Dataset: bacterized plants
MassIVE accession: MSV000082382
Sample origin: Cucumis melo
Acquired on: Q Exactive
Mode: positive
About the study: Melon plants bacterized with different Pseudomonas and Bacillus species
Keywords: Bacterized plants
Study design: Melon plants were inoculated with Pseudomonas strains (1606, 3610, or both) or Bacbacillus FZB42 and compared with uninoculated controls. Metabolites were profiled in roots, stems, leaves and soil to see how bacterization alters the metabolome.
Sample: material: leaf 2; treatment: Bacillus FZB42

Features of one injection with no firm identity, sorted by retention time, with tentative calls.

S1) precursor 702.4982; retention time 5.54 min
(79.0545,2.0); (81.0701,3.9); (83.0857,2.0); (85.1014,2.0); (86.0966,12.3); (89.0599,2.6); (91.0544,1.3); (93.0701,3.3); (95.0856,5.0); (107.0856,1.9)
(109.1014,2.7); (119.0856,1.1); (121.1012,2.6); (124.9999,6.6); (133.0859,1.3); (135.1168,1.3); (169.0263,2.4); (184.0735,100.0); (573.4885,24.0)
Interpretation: Best ion formula, uncertain: C38H71NO8P+. The selected precursor is its M+2 isotope peak. Confidence 0.52.

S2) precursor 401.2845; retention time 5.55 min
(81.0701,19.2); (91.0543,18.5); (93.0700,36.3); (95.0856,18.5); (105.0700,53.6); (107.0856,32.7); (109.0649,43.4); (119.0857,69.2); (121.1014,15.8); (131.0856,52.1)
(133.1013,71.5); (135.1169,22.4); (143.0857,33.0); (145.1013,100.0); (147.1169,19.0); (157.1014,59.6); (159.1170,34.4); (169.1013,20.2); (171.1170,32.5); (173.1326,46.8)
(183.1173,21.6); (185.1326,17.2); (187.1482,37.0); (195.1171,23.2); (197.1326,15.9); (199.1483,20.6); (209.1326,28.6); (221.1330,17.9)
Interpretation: Formula candidates: C29H37O+, score 0.88. Under C29H37O+: peaks explained: 221.1330 C17H17+, 209.1326 C16H17+, 199.1483 C15H19+, 197.1326 C15H17+, 195.1171 C15H15+, 187.1482 C14H19+, 185.1326 C14H17+, 183.1173 C14H15+, 173.1326 C13H17+, 171.1170 C13H15+, 169.1013 C13H13+, 159.1170 C12H15+, 157.1014 C12H13+, 147.1169 C11H15+, 145.1013 C11H13+, 143.0857 C11H11+, 135.1169 C10H15+, 133.1013 C10H13+, 131.0856 C10H11+, 121.1014 C9H13+, 119.0857 C9H11+, 109.0649 C7H9O+, 107.0856 C8H11+, 105.0700 C8H9+, 95.0856 C7H11+, 93.0700 C7H9+, 91.0543 C7H7+, 81.0701 C6H9+.

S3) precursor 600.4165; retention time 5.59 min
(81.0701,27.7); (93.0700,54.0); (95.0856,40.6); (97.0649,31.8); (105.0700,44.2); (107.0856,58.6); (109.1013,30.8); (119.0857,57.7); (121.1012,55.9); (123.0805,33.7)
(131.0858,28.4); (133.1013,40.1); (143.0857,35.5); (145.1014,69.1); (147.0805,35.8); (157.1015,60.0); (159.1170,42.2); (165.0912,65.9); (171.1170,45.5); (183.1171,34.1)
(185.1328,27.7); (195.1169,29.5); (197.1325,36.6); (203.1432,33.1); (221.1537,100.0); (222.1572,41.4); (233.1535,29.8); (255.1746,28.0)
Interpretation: Fragments with one fitting formula: 171.1170 C13H15+, 159.1170 C12H15+, 157.1015 C12H13+, 145.1014 C11H13+, 143.0857 C11H11+, 133.1013 C10H13+, 131.0858 C10H11+, 123.0805 C8H11O+, 121.1012 C9H13+, 119.0857 C9H11+, 109.1013 C8H13+, 107.0856 C8H11+, 105.0700 C8H9+, 97.0649 C6H9O+, 95.0856 C7H11+, 93.0700 C7H9+, 81.0701 C6H9+.

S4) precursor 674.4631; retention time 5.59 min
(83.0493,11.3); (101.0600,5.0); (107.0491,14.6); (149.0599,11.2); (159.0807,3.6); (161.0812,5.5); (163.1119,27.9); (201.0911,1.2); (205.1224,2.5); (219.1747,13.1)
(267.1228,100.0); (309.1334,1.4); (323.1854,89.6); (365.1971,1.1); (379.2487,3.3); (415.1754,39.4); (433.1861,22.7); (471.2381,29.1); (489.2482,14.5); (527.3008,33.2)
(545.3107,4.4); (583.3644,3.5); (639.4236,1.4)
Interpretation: Likely CC(C)(C)c1cc(CCC(=O)OCC(CO)(CO)COC(=O)CCc2cc(C(C)(C)C)c(O)c(C(C)(C)C)c2)cc(C(C)(C)C)c1O (C39H60O8, [M+NH4]+). Confidence 0.77.
Chance of each structure for C39H60O8 [M+NH4]+: CC(C)(C)c1cc(CCC(=O)OCC(CO)(CO)COC(=O)CCc2cc(C(C)(C)C)c(O)c(C(C)(C)C)c2)cc(C(C)(C)C)c1O, p=77%; not listed, p=23%
Peak formulas, by exact mass: 83.0493 = C5H7O+; 101.0600 = C5H9O2+; 107.0491 = C7H7O+ hydroxybenzyl; 149.0599 = C9H9O2+; 161.0812 = C7H13O4+; 163.1119 = C11H15O+; 219.1747 = C15H23O+ (*Cc1cc(C(C)(C)C)c(O)c(C(C)(C)C)c1); 267.1228 = C14H19O5+; 323.1854 = C18H27O5+; 433.1861 = C23H29O8+; 489.2482 = C27H37O8+; 545.3107 = C31H45O8+

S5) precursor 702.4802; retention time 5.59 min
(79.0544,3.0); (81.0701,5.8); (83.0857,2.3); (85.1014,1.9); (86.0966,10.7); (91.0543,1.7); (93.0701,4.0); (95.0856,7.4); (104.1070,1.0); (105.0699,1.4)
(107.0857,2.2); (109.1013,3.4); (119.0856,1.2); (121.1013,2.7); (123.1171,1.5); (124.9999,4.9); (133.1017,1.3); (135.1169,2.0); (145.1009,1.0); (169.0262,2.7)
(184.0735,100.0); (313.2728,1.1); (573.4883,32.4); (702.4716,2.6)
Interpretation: Fragments with one fitting formula: 95.0856 C7H11+, 86.0966 C5H12N+, 81.0701 C6H9+.

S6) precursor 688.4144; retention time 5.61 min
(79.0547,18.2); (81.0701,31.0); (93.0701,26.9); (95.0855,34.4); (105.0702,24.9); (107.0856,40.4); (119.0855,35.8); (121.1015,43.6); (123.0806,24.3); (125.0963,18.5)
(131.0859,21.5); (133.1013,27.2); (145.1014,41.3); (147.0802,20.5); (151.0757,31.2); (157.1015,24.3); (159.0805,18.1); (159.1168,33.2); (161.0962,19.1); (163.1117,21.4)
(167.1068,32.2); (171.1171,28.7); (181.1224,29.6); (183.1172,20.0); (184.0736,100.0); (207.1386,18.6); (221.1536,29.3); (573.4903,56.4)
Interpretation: Fragments with one fitting formula: 171.1171 C13H15+, 163.1117 C11H15O+, 159.1168 C12H15+, 157.1015 C12H13+, 151.0757 C9H11O2+, 145.1014 C11H13+, 133.1013 C10H13+, 131.0859 C10H11+, 125.0963 C8H13O+, 123.0806 C8H11O+, 121.1015 C9H13+, 119.0855 C9H11+, 107.0856 C8H11+, 105.0702 C8H9+, 95.0855 C7H11+, 93.0701 C7H9+, 81.0701 C6H9+, 79.0547 C6H7+.

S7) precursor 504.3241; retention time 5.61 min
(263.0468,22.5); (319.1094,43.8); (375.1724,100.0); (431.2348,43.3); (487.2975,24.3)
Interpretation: Tentatively CC(C)(C)c1cc2c(c(C(C)(C)C)c1)OP(=O)(O)Oc1c(cc(C(C)(C)C)cc1C(C)(C)C)C2 (C29H43O4P, [M+NH4]+). Confidence 0.63.
Chance of each structure for C29H43O4P [M+NH4]+: CC(C)(C)c1cc2c(c(C(C)(C)C)c1)OP(=O)(O)Oc1c(cc(C(C)(C)C)cc1C(C)(C)C)C2, p=63%; not listed, p=37%
Peak formulas, by exact mass: 263.0468 = C13H12O4P+; 319.1094 = C17H20O4P+; 375.1724 = C21H28O4P+; 431.2348 = C25H36O4P+ (loss of C4H11N); 487.2975 = C29H44O4P+ (loss of NH3)

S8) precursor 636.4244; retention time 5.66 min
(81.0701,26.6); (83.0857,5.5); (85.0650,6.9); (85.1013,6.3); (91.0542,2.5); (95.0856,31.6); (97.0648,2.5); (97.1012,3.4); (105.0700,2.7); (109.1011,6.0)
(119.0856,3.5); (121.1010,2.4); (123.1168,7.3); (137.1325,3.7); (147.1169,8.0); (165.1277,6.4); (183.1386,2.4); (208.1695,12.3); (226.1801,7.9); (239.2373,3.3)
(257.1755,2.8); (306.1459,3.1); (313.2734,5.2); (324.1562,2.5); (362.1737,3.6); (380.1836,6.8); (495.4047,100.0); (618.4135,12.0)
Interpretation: Tentatively the lipid PE 27:1;O (C32H62NO9P, [M+H]+). Confidence 0.71.
Peak formulas, by exact mass: 81.0701 = C6H9+; 83.0857 = C6H11+; 85.0650 = C5H9O+; 85.1013 = C6H13+; 95.0856 = C7H11+; 109.1011 = C8H13+; 123.1168 = C9H15+; 147.1169 = C11H15+; 165.1277 = C11H17O+; 208.1695 = C13H22NO+; 226.1801 = C13H24NO2+; 313.2734 = C19H37O3+; 380.1836 = C16H31NO7P+; 495.4047 = C30H55O5+; 618.4135 = C32H61NO8P+ (loss of H2O)

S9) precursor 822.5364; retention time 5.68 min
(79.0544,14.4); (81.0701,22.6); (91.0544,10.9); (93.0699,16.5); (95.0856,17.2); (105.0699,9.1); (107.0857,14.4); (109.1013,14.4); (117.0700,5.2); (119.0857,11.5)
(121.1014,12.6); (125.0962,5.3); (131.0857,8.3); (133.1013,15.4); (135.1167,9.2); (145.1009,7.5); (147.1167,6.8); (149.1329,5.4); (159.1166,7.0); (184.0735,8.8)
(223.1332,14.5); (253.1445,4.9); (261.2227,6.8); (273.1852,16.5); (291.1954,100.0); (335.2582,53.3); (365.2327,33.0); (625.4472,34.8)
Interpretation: C45H76NO12+; most likely C45H72O12 as [M+NH4]+. No structure assigned. Confidence 0.75.
Peak formulas, by exact mass: 79.0544 = C6H7+; 81.0701 = C6H9+; 91.0544 = C7H7+; 93.0699 = C7H9+; 95.0856 = C7H11+; 105.0699 = C8H9+; 107.0857 = C8H11+; 109.1013 = C8H13+; 117.0700 = C9H9+; 119.0857 = C9H11+; 121.1014 = C9H13+; 125.0962 = C8H13O+; 131.0857 = C10H11+; 133.1013 = C10H13+; 135.1167 = C10H15+; 145.1009 = C11H13+; 147.1167 = C11H15+; 149.1329 = C11H17+; 159.1166 = C12H15+; 223.1332 = C13H19O3+; 253.1445 = C14H21O4+; 273.1852 = C18H25O2+; 291.1954 = C18H27O3+; 335.2582 = C21H35O3+; 365.2327 = C21H33O5+; 625.4472 = C39H61O6+

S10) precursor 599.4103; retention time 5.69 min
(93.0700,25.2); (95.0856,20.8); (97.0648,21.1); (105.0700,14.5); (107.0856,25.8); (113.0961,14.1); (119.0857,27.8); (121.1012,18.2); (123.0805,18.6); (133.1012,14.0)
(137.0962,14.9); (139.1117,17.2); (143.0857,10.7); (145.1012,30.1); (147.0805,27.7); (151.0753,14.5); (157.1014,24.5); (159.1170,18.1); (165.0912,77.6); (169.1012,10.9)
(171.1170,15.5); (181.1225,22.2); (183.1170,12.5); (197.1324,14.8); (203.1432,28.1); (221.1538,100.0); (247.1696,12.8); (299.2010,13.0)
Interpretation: Best ion formula, uncertain: C40H55O4+. Confidence 0.81.
Peak formulas, by exact mass: 93.0700 = C7H9+; 95.0856 = C7H11+; 97.0648 = C6H9O+; 105.0700 = C8H9+; 107.0856 = C8H11+; 113.0961 = C7H13O+; 119.0857 = C9H11+; 121.1012 = C9H13+; 123.0805 = C8H11O+; 133.1012 = C10H13+; 137.0962 = C9H13O+; 139.1117 = C9H15O+; 143.0857 = C11H11+; 145.1012 = C11H13+; 147.0805 = C10H11O+; 151.0753 = C9H11O2+; 157.1014 = C12H13+; 159.1170 = C12H15+; 165.0912 = C10H13O2+; 169.1012 = C13H13+; 171.1170 = C13H15+; 181.1225 = C11H17O2+; 183.1170 = C14H15+; 197.1324 = C15H17+; 203.1432 = C14H19O+; 221.1538 = C14H21O2+; 247.1696 = C16H23O2+; 299.2010 = C20H27O2+

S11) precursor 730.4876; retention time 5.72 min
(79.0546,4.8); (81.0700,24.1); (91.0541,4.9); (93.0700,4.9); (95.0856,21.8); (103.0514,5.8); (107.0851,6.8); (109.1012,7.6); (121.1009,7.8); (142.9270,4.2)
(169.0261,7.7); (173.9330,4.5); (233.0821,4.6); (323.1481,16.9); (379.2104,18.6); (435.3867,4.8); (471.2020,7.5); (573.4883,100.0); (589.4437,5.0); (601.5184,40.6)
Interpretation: C42H68NO9+; most likely C42H64O9 as [M+NH4]+. No structure assigned. A better scan would help confirm this. Confidence 0.82.
Chance of each structure for C42H64O9 [M+NH4]+: CCC(=O)OCC(CO)(COC(=O)CCc1cc(C(C)(C)C)c(O)c(C(C)(C)C)c1)COC(=O)CCc1cc(C(C)(C)C)c(O)c(C(C)(C)C)c1 (in silico), p=9%; CC(C)(C)c1cc(CCC(=O)OCC(CO)(COCC2CO2)COC(=O)CCc2cc(C(C)(C)C)c(O)c(C(C)(C)C)c2)cc(C(C)(C)C)c1O (in silico), p=7%; not listed, p=84%
Peak formulas, by exact mass: 79.0546 = C6H7+; 81.0700 = C6H9+; 91.0541 = C7H7+; 93.0700 = C7H9+; 95.0856 = C7H11+; 107.0851 = C8H11+; 109.1012 = C8H13+; 121.1009 = C9H13+; 323.1481 = C17H23O6+; 379.2104 = C21H31O6+; 573.4883 = C37H65O4+

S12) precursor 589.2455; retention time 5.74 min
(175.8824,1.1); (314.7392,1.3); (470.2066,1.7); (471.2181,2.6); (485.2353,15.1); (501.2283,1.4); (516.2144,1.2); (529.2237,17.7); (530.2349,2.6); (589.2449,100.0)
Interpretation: Best ion formula, uncertain: C35H33N4O5+. Confidence 0.54.
Chance of each structure for C35H32N4O5 [M+H]+: C=CC1=C(C)c2cc3[nH]c(c(C=CC(=O)O)c3C)c3c4nc(cc5[nH]c(cc1n2)c(C)c5CC)C(C)=C4C(=O)C3C(=O)OC, p=27%; not listed, p=73%
Peak formulas, by exact mass: 470.2066 = C28H28N3O4+; 501.2283 = C32H29N4O2+ (loss of C3H4O3); 529.2237 = C33H29N4O3+ (loss of C2H4O2); 589.2449 = C35H33N4O5+ (precursor)

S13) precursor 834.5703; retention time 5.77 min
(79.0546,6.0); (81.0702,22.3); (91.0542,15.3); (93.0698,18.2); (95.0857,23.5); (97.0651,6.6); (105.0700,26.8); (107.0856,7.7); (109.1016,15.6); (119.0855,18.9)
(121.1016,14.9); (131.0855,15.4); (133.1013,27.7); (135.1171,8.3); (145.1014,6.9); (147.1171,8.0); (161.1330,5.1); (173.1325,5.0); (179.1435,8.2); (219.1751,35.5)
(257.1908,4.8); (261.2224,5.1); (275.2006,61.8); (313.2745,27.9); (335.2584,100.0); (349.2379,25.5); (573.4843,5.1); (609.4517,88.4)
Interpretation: Fragments with one fitting formula: 173.1325 C13H17+, 161.1330 C12H17+, 147.1171 C11H15+, 145.1014 C11H13+, 135.1171 C10H15+, 133.1013 C10H13+, 131.0855 C10H11+, 121.1016 C9H13+, 119.0855 C9H11+, 109.1016 C8H13+, 107.0856 C8H11+, 105.0700 C8H9+, 97.0651 C6H9O+, 95.0857 C7H11+, 93.0698 C7H9+, 91.0542 C7H7+, 81.0702 C6H9+, 79.0546 C6H7+.

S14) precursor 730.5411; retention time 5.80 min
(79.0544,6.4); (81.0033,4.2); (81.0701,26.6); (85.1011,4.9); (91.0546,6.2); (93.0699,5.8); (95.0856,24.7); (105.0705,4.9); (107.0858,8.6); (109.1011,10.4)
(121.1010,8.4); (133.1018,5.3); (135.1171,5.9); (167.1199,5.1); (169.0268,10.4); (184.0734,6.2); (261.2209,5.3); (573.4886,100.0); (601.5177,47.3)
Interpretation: Best ion formula, uncertain: C40H77NO8P+. Confidence 0.55.
Peak formulas, by exact mass: 79.0544 = C6H7+; 81.0701 = C6H9+; 85.1011 = C6H13+; 91.0546 = C7H7+; 93.0699 = C7H9+; 95.0856 = C7H11+; 105.0705 = C8H9+; 107.0858 = C8H11+; 109.1011 = C8H13+; 121.1010 = C9H13+; 133.1018 = C10H13+; 135.1171 = C10H15+; 169.0268 = C4H10O5P+; 184.0734 = C5H15NO4P+; 261.2209 = C18H29O+; 573.4886 = C37H65O4+; 601.5177 = C39H69O4+

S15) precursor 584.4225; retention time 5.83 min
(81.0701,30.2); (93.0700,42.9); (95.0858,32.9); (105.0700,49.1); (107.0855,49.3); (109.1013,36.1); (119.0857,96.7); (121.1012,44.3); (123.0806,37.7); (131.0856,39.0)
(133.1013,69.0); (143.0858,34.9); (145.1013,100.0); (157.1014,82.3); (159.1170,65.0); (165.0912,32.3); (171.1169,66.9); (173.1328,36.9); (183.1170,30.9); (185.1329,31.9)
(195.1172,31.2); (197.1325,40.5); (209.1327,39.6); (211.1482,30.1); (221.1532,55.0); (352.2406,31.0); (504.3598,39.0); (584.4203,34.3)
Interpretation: Fragments with one fitting formula: 173.1328 C13H17+, 171.1169 C13H15+, 159.1170 C12H15+, 157.1014 C12H13+, 145.1013 C11H13+, 143.0858 C11H11+, 133.1013 C10H13+, 131.0856 C10H11+, 123.0806 C8H11O+, 121.1012 C9H13+, 119.0857 C9H11+, 109.1013 C8H13+, 107.0855 C8H11+, 105.0700 C8H9+, 95.0858 C7H11+, 93.0700 C7H9+, 81.0701 C6H9+. Formula candidates: C36H59NO3P+, score 0.08.

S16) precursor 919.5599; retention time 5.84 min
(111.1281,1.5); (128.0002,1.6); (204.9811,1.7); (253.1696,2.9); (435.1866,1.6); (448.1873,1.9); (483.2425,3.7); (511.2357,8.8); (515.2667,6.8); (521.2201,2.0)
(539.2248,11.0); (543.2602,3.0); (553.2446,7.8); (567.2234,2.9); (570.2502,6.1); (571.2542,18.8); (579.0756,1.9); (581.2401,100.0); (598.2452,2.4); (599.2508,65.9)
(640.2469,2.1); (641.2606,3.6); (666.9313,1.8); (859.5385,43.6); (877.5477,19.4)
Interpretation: Best ion formula, uncertain: C55H75N4O8+. Confidence 0.63.
Peak formulas, by exact mass: 515.2667 = C30H35N4O4+; 539.2248 = C28H33N3O8+•; 553.2446 = C32H33N4O5+; 570.2502 = C34H36NO7+; 571.2542 = C32H35N4O6+; 581.2401 = C33H33N4O6+; 599.2508 = C33H35N4O7+; 859.5385 = C53H71N4O6+ (loss of C2H4O2); 877.5477 = C53H73N4O7+ (loss of C2H2O)

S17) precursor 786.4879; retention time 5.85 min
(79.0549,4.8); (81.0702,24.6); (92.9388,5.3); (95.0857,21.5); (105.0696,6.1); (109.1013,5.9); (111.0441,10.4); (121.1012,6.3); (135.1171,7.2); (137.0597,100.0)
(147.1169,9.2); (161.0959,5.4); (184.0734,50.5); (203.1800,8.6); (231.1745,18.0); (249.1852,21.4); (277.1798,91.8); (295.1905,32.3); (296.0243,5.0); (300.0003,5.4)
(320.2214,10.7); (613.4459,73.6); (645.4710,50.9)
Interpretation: Fragments with one fitting formula: 147.1169 C11H15+, 135.1171 C10H15+, 121.1012 C9H13+, 111.0441 C6H7O2+, 109.1013 C8H13+, 105.0696 C8H9+, 95.0857 C7H11+, 81.0702 C6H9+.

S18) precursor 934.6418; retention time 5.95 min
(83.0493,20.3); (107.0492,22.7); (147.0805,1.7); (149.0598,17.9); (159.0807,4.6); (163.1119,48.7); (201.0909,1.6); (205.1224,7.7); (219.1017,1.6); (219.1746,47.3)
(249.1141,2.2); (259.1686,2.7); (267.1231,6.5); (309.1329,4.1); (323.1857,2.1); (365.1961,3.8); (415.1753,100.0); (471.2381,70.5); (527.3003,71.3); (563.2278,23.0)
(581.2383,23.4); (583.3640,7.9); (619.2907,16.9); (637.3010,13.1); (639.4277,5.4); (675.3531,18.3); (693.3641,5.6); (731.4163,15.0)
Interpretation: Likely CC(C)(C)c1cc(CCC(=O)OCC(CO)(COC(=O)CCc2cc(C(C)(C)C)c(O)c(C(C)(C)C)c2)COC(=O)CCc2cc(C(C)(C)C)c(O)c(C(C)(C)C)c2)cc(C(C)(C)C)c1O (C56H84O10, [M+NH4]+). Confidence 0.75.
Chance of each structure for C56H84O10 [M+NH4]+: CC(C)(C)c1cc(CCC(=O)OCC(CO)(COC(=O)CCc2cc(C(C)(C)C)c(O)c(C(C)(C)C)c2)COC(=O)CCc2cc(C(C)(C)C)c(O)c(C(C)(C)C)c2)cc(C(C)(C)C)c1O, p=75%; not listed, p=25%
Peak formulas, by exact mass: 83.0493 = C5H7O+; 107.0492 = C7H7O+ hydroxybenzyl; 149.0598 = C9H9O2+; 159.0807 = C11H11O+; 163.1119 = C11H15O+; 205.1224 = C13H17O2+; 219.1746 = C15H23O+ (*Cc1cc(C(C)(C)C)c(O)c(C(C)(C)C)c1); 267.1231 = C14H19O5+; 309.1329 = C16H21O6+; 415.1753 = C23H27O7+; 471.2381 = C27H35O7+; 527.3003 = C31H43O7+; 581.2383 = C32H37O10+; 583.3640 = C35H51O7+; 637.3010 = C36H45O10+; 639.4277 = C39H59O7+; 693.3641 = C40H53O10+

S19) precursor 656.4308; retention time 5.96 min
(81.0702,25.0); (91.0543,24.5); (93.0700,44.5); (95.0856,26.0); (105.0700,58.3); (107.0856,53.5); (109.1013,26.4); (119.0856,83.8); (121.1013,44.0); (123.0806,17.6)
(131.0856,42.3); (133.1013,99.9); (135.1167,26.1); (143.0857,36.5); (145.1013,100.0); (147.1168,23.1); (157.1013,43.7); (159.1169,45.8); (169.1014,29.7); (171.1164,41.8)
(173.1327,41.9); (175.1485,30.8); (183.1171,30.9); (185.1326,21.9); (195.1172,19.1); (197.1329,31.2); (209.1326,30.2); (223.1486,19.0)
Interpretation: Fragments with one fitting formula: 173.1327 C13H17+, 171.1164 C13H15+, 169.1014 C13H13+, 159.1169 C12H15+, 157.1013 C12H13+, 147.1168 C11H15+, 145.1013 C11H13+, 143.0857 C11H11+, 135.1167 C10H15+, 133.1013 C10H13+, 131.0856 C10H11+, 123.0806 C8H11O+, 121.1013 C9H13+, 119.0856 C9H11+, 109.1013 C8H13+, 107.0856 C8H11+, 105.0700 C8H9+, 95.0856 C7H11+, 93.0700 C7H9+, 91.0543 C7H7+, 81.0702 C6H9+. Formula candidates: C42H58NO5+, score 0.42.
